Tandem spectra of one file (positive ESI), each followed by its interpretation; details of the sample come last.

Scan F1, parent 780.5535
86.096	1
184.073	100 "C5H15NO4P+"
780.551	1 "precursor"
Which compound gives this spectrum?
Likely the lipid PC 36:5 (C44H78NO8P, [M+H]+).

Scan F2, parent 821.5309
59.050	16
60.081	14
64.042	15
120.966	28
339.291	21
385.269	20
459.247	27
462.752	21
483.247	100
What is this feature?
Low-mass fragments fit 60.081 C3H10N+, 59.050 C3H7O+.

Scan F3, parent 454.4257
57.070	8 "C4H9+"
71.086	6 "C5H11+"
85.101	6 "C6H13+"
122.857	5
138.129	7
148.859	5
166.123	54 "C10H16NO+"
184.134	100 "C10H18NO2+"
265.162	6
270.315	10 "C18H40N+"
283.730	6
412.777	7
436.416	65 "C28H54NO2+ loss of H2O"
What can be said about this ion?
[M+H]+ of C28H55NO3; a weak lead is 10-(octadecylamino)-10-oxodecanoic acid, CCCCCCCCCCCCCCCCCCNC(=O)CCCCCCCCC(=O)O or something close to it. Class: Fatty Acyls.
Chance of each structure for C28H55NO3 [M+H]+: 10-(octadecylamino)-10-oxodecanoic acid, CCCCCCCCCCCCCCCCCCNC(=O)CCCCCCCCC(=O)O (0.70); other (0.30)

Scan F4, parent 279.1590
57.070	5 "C4H9+"
149.023	100 "C8H5O3+"
167.034	2
180.904	3
191.070	2
205.087	2
What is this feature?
[M+H]+ of C16H22O4; a weak lead is Dibutyl phthalate, CCCCOC(=O)c1ccccc1C(=O)OCCCC or something close to it. Class: Benzene and substituted derivatives.
Chance of each structure for C16H22O4 [M+H]+: Dibutyl phthalate, CCCCOC(=O)c1ccccc1C(=O)OCCCC (0.67); Diisobutyl phthalate, CC(C)COC(=O)c1ccccc1C(=O)OCC(C)C (0.09); other (0.24)

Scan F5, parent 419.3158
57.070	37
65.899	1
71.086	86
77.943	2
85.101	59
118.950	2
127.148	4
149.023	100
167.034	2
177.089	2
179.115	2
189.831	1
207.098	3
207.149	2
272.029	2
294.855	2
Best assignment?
Ranked ion formulas (unconfirmed): C26H43O4+ (74% of fragment height). Top candidate: [M+H]+ of C26H42O4. If C26H43O4+: fragments: 149.023 C8H5O3+, 85.101 C6H13+, 71.086 C5H11+, 57.070 C4H9+. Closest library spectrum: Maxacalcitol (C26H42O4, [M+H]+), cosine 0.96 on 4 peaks; too weak to name it. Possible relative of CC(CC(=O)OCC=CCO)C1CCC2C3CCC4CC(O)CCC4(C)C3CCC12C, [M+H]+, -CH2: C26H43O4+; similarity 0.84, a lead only.

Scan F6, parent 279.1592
57.070	5 "C4H9+"
149.024	100 "C8H5O3+"
167.034	3
180.904	2
191.071	1
205.086	2
Which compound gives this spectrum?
[M+H]+ of C16H22O4; best candidate, uncertain: MEHP, CCCCC(CC)COC(=O)c1ccccc1C(=O)O. Class: Benzene and substituted derivatives.
Chance of each structure for C16H22O4 [M+H]+: MEHP, CCCCC(CC)COC(=O)c1ccccc1C(=O)O (0.65); Octyl hydrogen phthalate, CCCCCCCCOC(=O)c1ccccc1C(=O)O (0.04); other (0.31)

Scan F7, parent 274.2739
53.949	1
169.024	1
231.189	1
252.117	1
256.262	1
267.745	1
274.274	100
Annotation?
Ion formula probably C16H36NO2+. This scan alone may not settle the call.

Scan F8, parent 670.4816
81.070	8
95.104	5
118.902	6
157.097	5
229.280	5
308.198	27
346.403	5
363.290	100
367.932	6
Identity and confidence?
Ranked ion formulas (unconfirmed): C37H69NO7P+ (56% of fragment height). Top candidate: [M+H]+ of C37H68NO7P. If C37H69NO7P+: fragments: 363.290 C23H39O3+, 308.198 C14H31NO4P+, 81.070 C6H9+.

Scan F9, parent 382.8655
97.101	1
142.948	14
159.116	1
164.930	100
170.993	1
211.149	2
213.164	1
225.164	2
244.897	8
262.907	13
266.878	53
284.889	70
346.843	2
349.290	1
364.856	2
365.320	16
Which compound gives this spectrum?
Reads as inorganic or metal-containing ion.

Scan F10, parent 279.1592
57.070	5 "C4H9+"
149.024	100 "C8H5O3+"
167.034	1
180.904	3
205.087	1
What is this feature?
Ion C16H23O4+, likely [M+H]+ of C16H22O4; structure open. Class: Benzene and substituted derivatives.
Chance of each structure for C16H22O4 [M+H]+: Dibutyl phthalate, CCCCOC(=O)c1ccccc1C(=O)OCCCC (0.48); Octyl hydrogen phthalate, CCCCCCCCOC(=O)c1ccccc1C(=O)O (0.10); Diisobutyl phthalate, CC(C)COC(=O)c1ccccc1C(=O)OCC(C)C (0.06); Butyl isobutyl phthalate, CCCCOC(=O)c1ccccc1C(=O)OCC(C)C (0.06); other (0.30)

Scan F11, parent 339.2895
57.070	18 "C4H9+"
67.054	6 "C5H7+"
69.070	18 "C5H9+"
71.086	13 "C5H11+"
81.070	23 "C6H9+"
83.086	41 "C6H11+"
95.086	33 "C7H11+"
97.101	34 "C7H13+"
98.104	7
109.101	22 "C8H13+"
111.117	17 "C8H15+"
121.101	23 "C9H13+"
123.117	15 "C9H15+"
135.117	25 "C10H15+"
149.133	15 "C11H17+"
304.308	37
322.319	47
339.290	100 "precursor"
Which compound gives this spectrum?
The ion is C21H39O3+. Class: Glycerolipids.

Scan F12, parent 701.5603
86.097	1
184.073	100 "C5H15NO4P+"
423.889	1
Best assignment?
Ion C39H78N2O6P+, likely [M+H]+ of C39H77N2O6P; structure open. Class: Sphingolipids.

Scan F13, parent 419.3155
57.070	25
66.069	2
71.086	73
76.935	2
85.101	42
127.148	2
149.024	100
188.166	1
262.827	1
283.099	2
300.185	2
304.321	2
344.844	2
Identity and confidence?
Ranked ion formulas (unconfirmed): C26H43O4+ (76% of fragment height). Top candidate: [M+H]+ of C26H42O4. If C26H43O4+: assigned ions: 149.024 C8H5O3+, 85.101 C6H13+, 71.086 C5H11+, 57.070 C4H9+. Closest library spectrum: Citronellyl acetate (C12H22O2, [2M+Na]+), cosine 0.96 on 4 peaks; too weak to name it.

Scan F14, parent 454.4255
57.070	7 "C4H9+"
71.086	7 "C5H11+"
100.976	6
138.128	11 "C9H16N+"
166.123	73 "C10H16NO+"
184.133	100 "C10H18NO2+"
270.315	26 "C18H40N+"
361.797	6
436.413	74
Best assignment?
[M+H]+ of C28H55NO3; a weak lead is 10-(octadecylamino)-10-oxodecanoic acid, CCCCCCCCCCCCCCCCCCNC(=O)CCCCCCCCC(=O)O or something close to it. Class: Fatty Acyls.
Chance of each structure for C28H55NO3 [M+H]+: 10-(octadecylamino)-10-oxodecanoic acid, CCCCCCCCCCCCCCCCCCNC(=O)CCCCCCCCC(=O)O (0.70); other (0.30)

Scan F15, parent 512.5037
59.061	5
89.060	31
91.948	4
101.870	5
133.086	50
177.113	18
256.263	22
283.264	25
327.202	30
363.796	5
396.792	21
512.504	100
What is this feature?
Low-mass fragments fit 133.086 C6H13O3+, 89.060 C4H9O2+, 59.061 C2H7N2+. Often a marker: 133.086 (polyethylene glycol unit), 89.060 (polyethylene glycol unit); isomers are possible.

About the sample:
Organism or sample type: Homo sapiens
Instrument: Thermo Q Exactive Orbitrap
Strain: LNCaP AI
Method: positive polarity, reversed-phase C18
Extract: butanol-methanol (1:1)
Material: LNCaP AI cells
This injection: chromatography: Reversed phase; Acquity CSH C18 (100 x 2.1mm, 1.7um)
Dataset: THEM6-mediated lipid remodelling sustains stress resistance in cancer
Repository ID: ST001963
